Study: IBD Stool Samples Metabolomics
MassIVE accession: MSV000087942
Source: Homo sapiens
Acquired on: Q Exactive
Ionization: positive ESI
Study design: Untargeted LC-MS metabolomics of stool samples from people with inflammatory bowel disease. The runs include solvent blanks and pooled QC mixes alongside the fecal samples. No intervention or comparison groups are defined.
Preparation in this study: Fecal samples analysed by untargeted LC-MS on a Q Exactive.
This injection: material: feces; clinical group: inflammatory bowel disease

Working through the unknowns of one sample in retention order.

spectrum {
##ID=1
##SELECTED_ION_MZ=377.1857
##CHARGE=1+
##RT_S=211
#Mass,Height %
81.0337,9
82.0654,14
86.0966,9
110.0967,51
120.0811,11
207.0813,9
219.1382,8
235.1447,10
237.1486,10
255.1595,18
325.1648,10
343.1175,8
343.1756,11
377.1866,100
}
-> Fragments with one fitting formula: 120.0811 C8H10N+, 110.0967 C7H12N+, 86.0966 C5H12N+, 82.0654 C5H8N+, 81.0337 C5H5O+. Possible markers: 120.0811 (phenylalanine immonium), 86.0966 (leucine or isoleucine immonium).

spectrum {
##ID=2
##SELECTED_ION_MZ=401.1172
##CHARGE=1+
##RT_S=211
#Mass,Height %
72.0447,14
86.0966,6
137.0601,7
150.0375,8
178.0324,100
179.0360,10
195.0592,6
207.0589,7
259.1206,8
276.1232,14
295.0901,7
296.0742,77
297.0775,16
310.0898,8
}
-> Candidate ion formulas, none certain: C20H21N2O5S+ (score 0.77, explains 89%). If right, neutral C20H20N2O5S, [M+H]+. Assuming C20H21N2O5S+: peaks explained: 310.0898 C18H16NO2S+, 296.0742 C17H14NO2S+, 295.0901 C17H15N2OS+, 276.1232 C15H18NO4+, 207.0589 C10H11N2OS+, 195.0592 C9H11N2OS+, 178.0324 C9H8NOS+, 150.0375 C8H8NS+, 137.0601 C8H9O2+, 86.0966 C5H12N+, 72.0447 C3H6NO+.

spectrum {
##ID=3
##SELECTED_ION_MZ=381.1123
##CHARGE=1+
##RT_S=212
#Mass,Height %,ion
168.0573,21,
169.0656,12,C12H9O+
188.0711,13,C11H10NO2+
196.0763,34,C13H10NO+
238.1228,19,C16H16NO+
240.0657,52,C14H10NO3+
251.1391,17,C13H19N2O3+
258.1127,30,C15H16NO3+
259.1205,100,C15H17NO3+•
282.1127,25,C17H16NO3+
304.0276,36,C14H10NO5S+
321.0544,18,C14H13N2O5S+
346.0746,39,C17H16NO5S+
363.1012,39,C17H19N2O5S+
}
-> Ion formula probably C17H21N2O6S+.
Candidates for C17H20N2O6S [M+H]+, with the chance of each: CC(C)(O)CNc1cc(C(=O)O)cc(S(N)(=O)=O)c1Oc1ccccc1 (in silico), p=10% | 3-(3-hydroxybutylamino)-4-phenoxy-5-sulfamoylbenzoic acid, CC(O)CCNc1cc(C(=O)O)cc(S(N)(=O)=O)c1Oc1ccccc1, p=5% | none of these, p=85%

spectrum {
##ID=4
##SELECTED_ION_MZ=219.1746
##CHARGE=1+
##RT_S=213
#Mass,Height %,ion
81.0701,1,C6H9+
91.0542,1,C7H7+
108.0444,2,
119.0859,2,C9H11+
121.1014,1,C9H13+
133.1015,1,C10H13+
135.1170,1,C10H15+
161.0964,1,C11H13O+
161.1325,1,C12H17+
162.0915,2,
175.1485,1,C13H19+
203.1435,16,C14H19O+
204.1467,3,
219.1745,100,C15H23O+ (precursor)
}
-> Ion C15H23O+, likely [M+H]+ of C15H22O; structure open.
Candidates for C15H22O [M+H]+, with the chance of each: 3,5-Di-tert-butylbenzaldehyde, CC(C)(C)c1cc(C=O)cc(C(C)(C)C)c1, p=31% | none of these, p=69%

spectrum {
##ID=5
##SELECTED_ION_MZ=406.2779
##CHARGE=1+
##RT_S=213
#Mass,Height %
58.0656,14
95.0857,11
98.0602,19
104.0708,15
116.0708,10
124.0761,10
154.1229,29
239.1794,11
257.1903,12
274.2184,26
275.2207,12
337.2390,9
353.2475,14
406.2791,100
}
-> Fragments with one fitting formula: 154.1229 C9H16NO+, 124.0761 C7H10NO+, 116.0708 C5H10NO2+, 104.0708 C4H10NO2+, 98.0602 C5H8NO+, 95.0857 C7H11+, 58.0656 C3H8N+.

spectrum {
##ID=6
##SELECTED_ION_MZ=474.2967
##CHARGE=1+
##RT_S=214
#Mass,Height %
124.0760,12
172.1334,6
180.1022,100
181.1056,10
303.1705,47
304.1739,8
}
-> Candidate ion formulas, none certain: C26H40N3O5+ (score 0.39, explains 90%). Fragments with one fitting formula: 172.1334 C9H18NO2+, 124.0760 C7H10NO+.

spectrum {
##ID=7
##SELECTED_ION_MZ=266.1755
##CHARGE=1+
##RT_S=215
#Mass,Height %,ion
113.0599,47,C6H9O2+
138.1281,4,C9H16N+
166.1229,100,C10H16NO+
167.1262,13,
180.1386,21,C11H18NO+
208.1336,5,C12H18NO2+
266.1752,44,C15H24NO3+ (precursor)
}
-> Ion C15H24NO3+, likely [M+H]+ of C15H23NO3; structure open.

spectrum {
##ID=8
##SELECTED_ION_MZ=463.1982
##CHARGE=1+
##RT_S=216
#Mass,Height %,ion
81.0337,22,C5H5O+
116.0707,23,C5H10NO2+
120.0812,26,C8H10N+
137.0602,29,C8H9O2+
159.0918,28,C10H11N2+
165.0914,23,C10H13O2+
188.0711,100,C11H10NO2+
189.1026,33,C11H13N2O+
201.0555,29,C12H9O3+
205.0975,25,C11H13N2O2+
226.0807,57,
231.1130,47,C13H15N2O2+
257.1287,20,C15H17N2O2+
434.1707,22,C24H24N3O5+
}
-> Ion formula probably C25H27N4O5+.

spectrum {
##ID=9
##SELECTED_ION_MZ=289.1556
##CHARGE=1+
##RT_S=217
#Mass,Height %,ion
57.0704,10,C4H9+
81.0702,7,C6H9+
95.0494,5,C6H7O+
95.0857,7,C7H11+
146.0605,15,C9H8NO+
159.0918,23,C10H11N2+
166.0865,100,C9H12NO2+
188.0711,66,C11H10NO2+
189.0743,11,
201.0555,7,C12H9O3+
205.0974,22,C11H13N2O2+
221.0926,5,C11H13N2O3+
243.1498,6,C15H19N2O+
289.1555,6,C16H21N2O3+ (precursor)
}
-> Ion C16H21N2O3+, likely [M+H]+ of C16H20N2O3; structure open.

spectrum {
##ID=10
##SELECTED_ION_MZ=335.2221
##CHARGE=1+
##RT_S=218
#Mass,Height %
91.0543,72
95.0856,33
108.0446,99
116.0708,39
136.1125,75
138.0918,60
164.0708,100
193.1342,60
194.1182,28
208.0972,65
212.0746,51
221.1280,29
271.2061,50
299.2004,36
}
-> Precursor loses 2 H2O to 299.2004, CH2O2 + H2O to 271.2061. Fragments with one fitting formula: 136.1125 C9H14N+, 116.0708 C5H10NO2+, 108.0446 C6H6NO+, 95.0856 C7H11+, 91.0543 C7H7+. Possible markers: 91.0543 (benzyl or tropylium).

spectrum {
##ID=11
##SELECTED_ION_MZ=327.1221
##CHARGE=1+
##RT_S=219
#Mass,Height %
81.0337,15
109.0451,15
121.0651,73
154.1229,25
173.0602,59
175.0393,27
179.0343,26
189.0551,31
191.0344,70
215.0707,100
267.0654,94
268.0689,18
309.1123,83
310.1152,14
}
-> Candidate ion formulas, none certain: C14H20ClN4O3+ (score 0.10, explains 86%). Precursor loses H2O to 309.1123. Fragments with one fitting formula: 154.1229 C9H16NO+, 121.0651 C8H9O+, 81.0337 C5H5O+.

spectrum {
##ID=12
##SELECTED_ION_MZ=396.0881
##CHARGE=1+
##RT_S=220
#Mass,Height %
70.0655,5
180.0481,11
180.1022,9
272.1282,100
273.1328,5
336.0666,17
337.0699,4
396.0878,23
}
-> Candidate ion formulas, none certain: C16H23KNO6S+ (score 0.11, explains 85%). Precursor loses C2H4O2 to 336.0666.

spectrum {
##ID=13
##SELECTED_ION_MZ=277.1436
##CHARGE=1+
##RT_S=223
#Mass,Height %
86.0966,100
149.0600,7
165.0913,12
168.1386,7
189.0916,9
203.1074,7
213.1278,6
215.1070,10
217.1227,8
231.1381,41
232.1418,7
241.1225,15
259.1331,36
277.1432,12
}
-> Precursor loses H2O to 259.1331, 2 H2O to 241.1225, CH2O2 to 231.1381. Fragments with one fitting formula: 168.1386 C10H18NO+, 86.0966 C5H12N+. Possible markers: 86.0966 (leucine or isoleucine immonium).

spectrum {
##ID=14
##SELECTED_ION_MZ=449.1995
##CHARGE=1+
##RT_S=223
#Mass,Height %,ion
72.0811,6,C4H10N+
81.0337,10,C5H5O+
91.0543,5,C7H7+
117.0702,6,C9H9+
120.0811,5,C8H10N+
180.0481,55,
181.0516,6,
182.0973,8,C13H12N+
197.1331,6,C15H17+
210.0920,8,C14H12NO+ from *C(C(N)=O)(c1ccccc1)c1ccccc1
220.0430,7,
238.1228,100,C16H16NO+ from *CCC(C(N)=O)(c1ccccc1)c1ccccc1
239.1265,14,
449.1996,12,C27H30ClN2O2+ (precursor)
}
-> Likely NC(=O)C(CCN1CCC(O)(c2ccc(Cl)cc2)CC1)(c1ccccc1)c1ccccc1 (C27H29ClN2O2, [M+H]+).
Candidates for C27H29ClN2O2 [M+H]+, with the chance of each: NC(=O)C(CCN1CCC(O)(c2ccc(Cl)cc2)CC1)(c1ccccc1)c1ccccc1, p=71% | none of these, p=29%

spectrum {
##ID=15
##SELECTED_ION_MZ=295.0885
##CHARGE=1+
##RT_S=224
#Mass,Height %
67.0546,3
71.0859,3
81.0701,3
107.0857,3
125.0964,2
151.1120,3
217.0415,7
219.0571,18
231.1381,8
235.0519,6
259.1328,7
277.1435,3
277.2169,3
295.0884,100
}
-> Precursor loses C6H6 to 217.0415. Fragments with one fitting formula: 81.0701 C6H9+, 71.0859 C5H11+, 67.0546 C5H7+.

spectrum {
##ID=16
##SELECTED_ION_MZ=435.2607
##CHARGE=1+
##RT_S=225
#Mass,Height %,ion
86.0966,15,C5H12N+
116.0708,38,C5H10NO2+
130.0655,30,C9H8N+
144.0447,18,C9H6NO+
151.1232,23,C9H15N2+
164.0708,14,C9H10NO2+
182.0817,12,C9H12NO3+
207.1132,100,C11H15N2O2+
208.1168,12,
229.1549,41,C11H21N2O3+
241.1953,7,C18H25+
269.1902,7,C19H25O+
287.2006,7,C19H27O2+
419.2431,11,C22H33N3O5+•
}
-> Ion formula probably C22H35N4O5+.

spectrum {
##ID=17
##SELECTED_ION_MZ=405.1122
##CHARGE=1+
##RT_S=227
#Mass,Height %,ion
164.0166,6,C8H6NOS+
180.0481,11,C9H10NOS+
194.0276,100,C9H8NO2S+
195.0312,9,
210.0223,6,C9H8NO3S+
254.0636,11,C15H12NOS+
282.0586,21,C16H12NO2S+
328.0640,9,C17H14NO4S+
}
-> Ion formula probably C19H21N2O6S+. This ion alone may not settle the call.

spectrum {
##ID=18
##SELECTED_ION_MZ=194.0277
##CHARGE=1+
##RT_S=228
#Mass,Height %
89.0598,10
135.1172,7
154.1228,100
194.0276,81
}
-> Unknown.

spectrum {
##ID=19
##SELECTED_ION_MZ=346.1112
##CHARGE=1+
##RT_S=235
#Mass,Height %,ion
81.0701,9,C6H9+
95.0856,7,C7H11+
121.0651,10,C8H9O+
133.0650,12,C9H9O+
149.0598,7,C9H9O2+
150.0375,23,C8H8NS+
170.0635,8,C8H12NOS+
178.0325,94,C9H8NOS+
179.0360,13,
180.0480,18,C9H10NOS+
196.0433,100,C9H10NO2S+
197.0468,9,
207.1022,6,C12H15O3+
302.1750,10,
}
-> Tentatively COc1ccc(C2Sc3ccccc3N(CCO)C(=O)C2O)cc1 (C18H19NO4S, [M+H]+).
Candidates for C18H19NO4S [M+H]+, with the chance of each: COc1ccc(C2Sc3ccccc3N(CCO)C(=O)C2O)cc1, p=56% | none of these, p=44%

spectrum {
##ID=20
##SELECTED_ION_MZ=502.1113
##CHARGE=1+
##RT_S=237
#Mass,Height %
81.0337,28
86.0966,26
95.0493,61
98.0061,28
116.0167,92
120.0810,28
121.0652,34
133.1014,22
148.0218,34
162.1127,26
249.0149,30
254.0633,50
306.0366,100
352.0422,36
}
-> Fragments with one fitting formula: 162.1127 C7H16NO3+, 133.1014 C10H13+, 121.0652 C8H9O+, 120.0810 C8H10N+, 95.0493 C6H7O+, 86.0966 C5H12N+, 81.0337 C5H5O+. Possible markers: 120.0810 (phenylalanine immonium), 86.0966 (leucine or isoleucine immonium).

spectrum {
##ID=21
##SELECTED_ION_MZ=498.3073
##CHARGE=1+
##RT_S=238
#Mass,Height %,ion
95.0856,5,C7H11+
109.1015,4,C8H13+
121.1015,7,C9H13+
145.1016,7,C11H13+
147.1173,5,C11H15+
159.1170,10,C12H15+
173.1327,6,C13H17+
191.1433,4,C13H19O+
199.1488,4,C15H19+
255.2109,100,C19H27+
256.2142,20,
273.2214,71,C19H29O+
274.2248,17,
463.2700,7,C26H39O7+
}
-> Ion C26H44NO8+, likely [M+NH4]+ of C26H40O8; structure open.

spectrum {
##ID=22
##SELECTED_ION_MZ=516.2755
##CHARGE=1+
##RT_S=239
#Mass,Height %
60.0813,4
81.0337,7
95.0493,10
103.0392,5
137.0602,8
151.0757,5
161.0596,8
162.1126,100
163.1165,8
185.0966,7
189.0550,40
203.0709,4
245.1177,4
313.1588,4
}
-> Candidate ion formulas, none certain: C32H38NO5+ (score 0.69, explains 92%). Assuming C32H38NO5+: main product ions: 313.1588 C23H21O+, 245.1177 C15H17O3+, 203.0709 C12H11O3+, 189.0550 C11H9O3+, 185.0966 C13H13O+, 162.1126 C7H16NO3+, 161.0596 C10H9O2+, 151.0757 C9H11O2+, 137.0602 C8H9O2+, 103.0392 C4H7O3+, 95.0493 C6H7O+, 81.0337 C5H5O+, 60.0813 C3H10N+.

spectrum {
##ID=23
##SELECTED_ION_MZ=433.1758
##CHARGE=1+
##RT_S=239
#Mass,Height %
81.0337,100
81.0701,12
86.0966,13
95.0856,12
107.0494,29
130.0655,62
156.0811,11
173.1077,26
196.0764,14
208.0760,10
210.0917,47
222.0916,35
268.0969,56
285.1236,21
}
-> Candidate ion formulas, none certain: C25H25N2O5+ (score 0.66, explains 97%). If right, neutral C25H24N2O5, [M+H]+. Assuming C25H25N2O5+: fragments: 285.1236 C16H17N2O3+, 268.0969 C16H14NO3+, 222.0916 C15H12NO+, 210.0917 C14H12NO+, 208.0760 C14H10NO+, 196.0764 C13H10NO+, 173.1077 C11H13N2+, 156.0811 C11H10N+, 130.0655 C9H8N+, 107.0494 C7H7O+, 95.0856 C7H11+, 86.0966 C5H12N+, 81.0701 C6H9+, 81.0337 C5H5O+.

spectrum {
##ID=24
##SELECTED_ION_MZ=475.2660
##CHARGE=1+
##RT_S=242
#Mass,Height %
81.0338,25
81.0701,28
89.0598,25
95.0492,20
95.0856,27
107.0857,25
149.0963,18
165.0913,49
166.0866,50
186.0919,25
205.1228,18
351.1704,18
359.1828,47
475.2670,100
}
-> Candidate ion formulas, none certain: C22H39N2O9+ (score 0.29, explains 92%). Fragments with one fitting formula: 166.0866 C9H12NO2+, 149.0963 C10H13O+, 107.0857 C8H11+, 95.0856 C7H11+, 95.0492 C6H7O+, 89.0598 C4H9O2+, 81.0701 C6H9+, 81.0338 C5H5O+. Possible markers: 89.0598 (polyethylene glycol unit).

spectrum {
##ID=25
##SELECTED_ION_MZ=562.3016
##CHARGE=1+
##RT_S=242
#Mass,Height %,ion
81.0337,36,C5H5O+
86.0965,19,
87.0442,30,C4H7O2+
89.0598,100,C4H9O2+
95.0492,69,C6H7O+
119.0858,21,C9H11+
133.0864,45,C6H13O3+
180.1025,20,C10H14NO2+
185.0966,56,C13H13O+
199.1125,28,C14H15O+
245.1174,44,C15H17O3+
249.1121,20,C14H17O4+
379.1906,22,
397.2024,21,C24H29O5+
}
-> Ion formula probably C30H44NO9+.

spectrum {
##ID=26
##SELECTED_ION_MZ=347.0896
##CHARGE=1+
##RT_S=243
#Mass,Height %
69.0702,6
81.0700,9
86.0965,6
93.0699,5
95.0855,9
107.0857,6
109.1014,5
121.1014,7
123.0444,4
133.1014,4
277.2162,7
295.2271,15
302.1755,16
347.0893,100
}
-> Fragments with one fitting formula: 133.1014 C10H13+, 123.0444 C7H7O2+, 121.1014 C9H13+, 109.1014 C8H13+, 107.0857 C8H11+, 95.0855 C7H11+, 93.0699 C7H9+, 86.0965 C5H12N+, 81.0700 C6H9+, 69.0702 C5H9+. Possible markers: 86.0965 (leucine or isoleucine immonium).

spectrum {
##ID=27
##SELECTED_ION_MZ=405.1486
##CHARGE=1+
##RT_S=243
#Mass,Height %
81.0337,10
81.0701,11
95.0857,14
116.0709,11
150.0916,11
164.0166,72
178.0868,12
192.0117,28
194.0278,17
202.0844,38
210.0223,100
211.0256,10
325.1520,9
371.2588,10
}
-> Candidate ion formulas, none certain: C20H25N2O5S+ (score 0.35, explains 85%). Fragments with one fitting formula: 150.0916 C9H12NO+, 116.0709 C5H10NO2+, 95.0857 C7H11+, 81.0701 C6H9+, 81.0337 C5H5O+.

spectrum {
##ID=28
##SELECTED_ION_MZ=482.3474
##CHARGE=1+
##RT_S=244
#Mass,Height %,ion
155.0857,22,C12H11+
157.1014,100,C12H13+
181.1015,35,C14H13+
199.1124,22,C14H15O+
203.1073,31,C13H15O2+
207.1172,21,C16H15+
221.1327,69,C17H17+
249.1275,45,C18H17O+
267.1382,58,
313.1436,26,
331.1542,16,
393.2791,30,C27H37O2+
411.2901,32,C27H39O3+
429.3002,17,C27H41O4+
}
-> Ion C27H48NO6+, likely [M+NH4]+ of C27H44O6; structure open.
Candidates for C27H44O6 [M+NH4]+, with the chance of each: Ecdysone, CC(C(O)CCC(C)(C)O)C1CCC2(O)C3=CC(=O)C4CC(O)C(O)CC4(C)C3CCC12C, p=32% | 2-Deoxy-20-hydroxyecdysone, CC(C)(O)CCC(O)C(C)(O)C1CCC2(O)C3=CC(=O)C4CC(O)CCC4(C)C3CCC12C, p=11% | CC(C)CC1(O)CC(C)C2C1C(=O)C1C3C(O)C(O)C4CC(O)C(O)CC4(C)C3CCC12C, p=5% | CC(CO)CCCC(C)(O)C1CCC2(O)C3=CC(=O)C4CC(O)C(O)CC4(C)C3CCC12C, p=3% | none of these, p=49%

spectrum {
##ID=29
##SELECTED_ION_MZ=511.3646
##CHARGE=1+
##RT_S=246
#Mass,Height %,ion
81.0701,50,C6H9+
95.0856,39,C7H11+
99.0807,21,C6H11O+
107.0856,23,C8H11+
109.1013,38,C8H13+
121.1014,16,C9H13+
123.1171,28,C9H15+
135.1174,20,C10H15+
149.0965,22,C10H13O+
151.0758,20,C9H11O2+
165.0913,100,C10H13O2+
179.0705,55,C10H11O3+
203.1071,18,C13H15O2+
205.1226,23,C13H17O2+
}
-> Ion C29H51O7+, likely [M+H]+ of C29H50O7; structure open.
Candidates for C29H50O7 [M+H]+, with the chance of each: CC1=C(C)C(=O)C(CCC(C)(O)CCCC(C)(O)CCCC(C)(O)CCC(O)C(C)(C)O)=C(C)C1=O (in silico), p=12% | none of these, p=88%
